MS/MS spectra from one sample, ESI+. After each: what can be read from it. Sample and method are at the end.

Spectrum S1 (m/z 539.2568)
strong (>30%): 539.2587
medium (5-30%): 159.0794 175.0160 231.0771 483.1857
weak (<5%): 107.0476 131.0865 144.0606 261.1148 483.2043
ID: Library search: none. No confident formula. Low-mass fragments fit 131.0865 C10H11+. RT = 178 s

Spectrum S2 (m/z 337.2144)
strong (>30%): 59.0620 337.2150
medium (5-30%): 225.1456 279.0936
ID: Ion formula probably C18H34KO3+. Another ion of the same compound would help confirm this. Some main peaks are unassigned, so the spectrum may be mixed. RT = 180 s

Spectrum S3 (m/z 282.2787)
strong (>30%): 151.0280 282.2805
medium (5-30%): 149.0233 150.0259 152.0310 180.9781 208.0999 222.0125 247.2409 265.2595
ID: Ion formula probably C18H36NO+. A better scan would help confirm this. RT = 175 s

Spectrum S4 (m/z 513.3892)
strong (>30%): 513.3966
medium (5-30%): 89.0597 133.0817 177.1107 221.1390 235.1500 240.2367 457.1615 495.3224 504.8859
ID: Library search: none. No confident formula. Low-mass fragments fit 89.0597 C4H9O2+. Possible markers: 89.0597 (polyethylene glycol unit). RT = 171 s

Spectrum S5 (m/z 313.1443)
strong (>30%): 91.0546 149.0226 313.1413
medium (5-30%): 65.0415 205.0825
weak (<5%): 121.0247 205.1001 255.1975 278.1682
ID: Likely Benzyl butyl phthalate, CCCCOC(=O)c1ccccc1C(=O)OCc1ccccc1 or a close isomer (C19H20O4, [M+H]+). A better scan would help confirm this. Estimated probability 0.83. RT = 180 s.
Chance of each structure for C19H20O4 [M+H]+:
  0.83 Benzyl butyl phthalate, CCCCOC(=O)c1ccccc1C(=O)OCc1ccccc1
  0.17 other
Assigned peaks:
  313.1413 = C19H21O4+ precursor
  205.1001 = C16H13+
  149.0226 = C8H5O3+
  91.0546 = C7H7+

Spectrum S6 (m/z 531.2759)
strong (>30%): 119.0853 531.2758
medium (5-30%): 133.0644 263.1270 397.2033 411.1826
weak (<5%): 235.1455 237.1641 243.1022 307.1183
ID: Ion formula probably C33H39O6+. Another ion of the same compound would help confirm this. Estimated probability 0.60. RT = 181 s.
Assigned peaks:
  531.2758 = C33H39O6+ precursor
  411.1826 = C24H27O6+
  397.2033 = C24H29O5+
  307.1183 = C16H19O6+
  263.1270 = C15H19O4+
  243.1022 = C15H15O3+
  133.0644 = C9H9O+
  119.0853 = C9H11+

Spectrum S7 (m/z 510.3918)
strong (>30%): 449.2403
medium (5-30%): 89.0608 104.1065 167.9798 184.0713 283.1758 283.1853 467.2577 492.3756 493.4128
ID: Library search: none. No confident formula. Low-mass fragments fit 104.1065 C5H14NO+, 89.0608 C4H9O2+. Possible markers: 104.1065 (choline). RT = 171 s

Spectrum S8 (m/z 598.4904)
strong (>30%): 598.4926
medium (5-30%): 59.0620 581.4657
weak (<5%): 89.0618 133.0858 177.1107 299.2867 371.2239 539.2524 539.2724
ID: C31H68NO9+; most likely C31H64O9 as [M+NH4]+. No structure assigned. A better scan would help confirm this. Estimated probability 0.83. RT = 176 s.
Chance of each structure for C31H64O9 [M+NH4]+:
  0.37 CCCCCCCCCCCCCCCOCCOCCOCCOCCOCCOCCOCCOCCO
  0.03 CC(C)CCCC(C)CCCC(C)CCOCCOCCOCCOCCOCCOCCOCCOCCO
  0.60 other
Assigned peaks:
  598.4926 = C31H68NO9+ precursor
  581.4657 = C31H65O9+ (NH3 lost)

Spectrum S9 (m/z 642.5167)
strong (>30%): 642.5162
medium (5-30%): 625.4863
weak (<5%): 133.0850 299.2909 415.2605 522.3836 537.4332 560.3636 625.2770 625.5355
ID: [M+NH4]+ of C33H68O10; a weak lead is CCCCCCCCCCCCCCCOCCOCCOCCOCCOCCOCCOCCOCCOCCO or something close to it. Likely class: Organooxygen compounds. A better scan would help confirm this. Estimated probability 0.55. RT = 171 s.
Chance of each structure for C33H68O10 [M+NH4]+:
  0.55 CCCCCCCCCCCCCCCOCCOCCOCCOCCOCCOCCOCCOCCOCCO
  0.45 other
Assigned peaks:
  642.5162 = C33H72NO10+ precursor
  625.4863 = C33H69O10+ (NH3 lost)
  537.4332 = C29H61O8+
  133.0850 = C6H13O3+

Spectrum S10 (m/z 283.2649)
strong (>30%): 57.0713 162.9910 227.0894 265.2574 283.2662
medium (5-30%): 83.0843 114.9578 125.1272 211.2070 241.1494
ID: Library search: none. No confident formula. RT = 177 s

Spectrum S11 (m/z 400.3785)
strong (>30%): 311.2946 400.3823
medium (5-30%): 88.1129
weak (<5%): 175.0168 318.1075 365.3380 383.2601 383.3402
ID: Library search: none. Formula candidates: C24H50NO3+ 0.63. If right, neutral C24H49NO3, [M+H]+. Assuming C24H50NO3+: peaks explained: 311.2946 C20H39O2+, 88.1129 C5H14N+. RT = 170 s

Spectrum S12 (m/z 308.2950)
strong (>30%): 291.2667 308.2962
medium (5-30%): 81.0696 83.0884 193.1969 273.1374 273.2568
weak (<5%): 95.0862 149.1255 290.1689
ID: The ion is C20H38NO+. RT = 180 s

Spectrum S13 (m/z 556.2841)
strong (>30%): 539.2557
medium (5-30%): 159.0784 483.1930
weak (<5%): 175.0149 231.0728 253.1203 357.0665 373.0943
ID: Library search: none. Formula candidates: C30H39FN3O6+ 0.15; C30H42N3O5S+ 0.11. Losses from the precursor: NH3 to 539.2557. RT = 178 s

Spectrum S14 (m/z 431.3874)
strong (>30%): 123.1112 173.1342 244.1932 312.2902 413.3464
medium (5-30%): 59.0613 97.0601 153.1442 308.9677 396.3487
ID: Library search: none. No confident formula. Losses from the precursor: H2O + NH3 to 396.3487. Low-mass fragments fit 59.0613 C2H7N2+. RT = 181 s

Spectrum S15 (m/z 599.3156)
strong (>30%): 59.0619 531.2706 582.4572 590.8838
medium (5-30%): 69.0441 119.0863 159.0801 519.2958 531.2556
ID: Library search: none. No confident formula. Low-mass fragments fit 119.0863 C9H11+, 69.0441 C3H5N2+. RT = 178 s

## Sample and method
Run type: pooled QC
Dataset: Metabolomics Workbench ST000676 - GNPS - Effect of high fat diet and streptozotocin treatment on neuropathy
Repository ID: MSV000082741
